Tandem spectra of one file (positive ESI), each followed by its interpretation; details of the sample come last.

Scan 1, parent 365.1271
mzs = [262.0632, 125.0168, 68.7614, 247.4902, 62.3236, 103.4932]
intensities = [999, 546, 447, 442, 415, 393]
Tentative composition C16H21N4O4S+. Much of the strong signal is not assigned to this ion. tR 4.5 min. Energy setting: 50.

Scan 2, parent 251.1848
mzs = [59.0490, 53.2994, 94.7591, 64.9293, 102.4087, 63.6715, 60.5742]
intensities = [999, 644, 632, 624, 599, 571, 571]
Ion formula C12H27O5+; adduct and structure open. This scan alone may not settle the call. Much of the strong signal is not assigned to this ion. tR 4.5 min. Energy setting: 50.

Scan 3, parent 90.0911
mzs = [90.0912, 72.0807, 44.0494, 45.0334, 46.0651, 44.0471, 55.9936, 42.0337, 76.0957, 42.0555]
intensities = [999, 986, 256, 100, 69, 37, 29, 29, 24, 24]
Likely formula C4H11NO ([M+H]+, ion C4H12NO+). This scan alone may not settle the call. tR 4.6 min. Energy setting: 50.
Structure candidates for C4H11NO [M+H]+, most likely first: 2-(ethylamino)ethanol, CCNCCO, p=0.34 | Dimethylethanolamine, CN(C)CCO, p=0.32 | not listed, p=0.34
Assigned peaks: 90.0912: C4H12NO+ precursor | 72.0807: C4H10N+ (H2O lost) | 46.0651: C2H8N+ (C2H4O lost) | 45.0334: C2H5O+ (C2H7N lost) | 44.0494: C2H6N+ (C2H6O lost)

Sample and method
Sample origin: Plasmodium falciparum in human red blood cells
Acquired on: Thermo Orbitrap Exploris 240
Sample: health: infected; time: 8 h; strain: PfD7-GFP; treatment: vehicle (DMSO); material: red blood cells; chromatography: HILIC; Atlantis Premier BEH Z-HILIC (100 x 2.1mm, 1.7um)
Project: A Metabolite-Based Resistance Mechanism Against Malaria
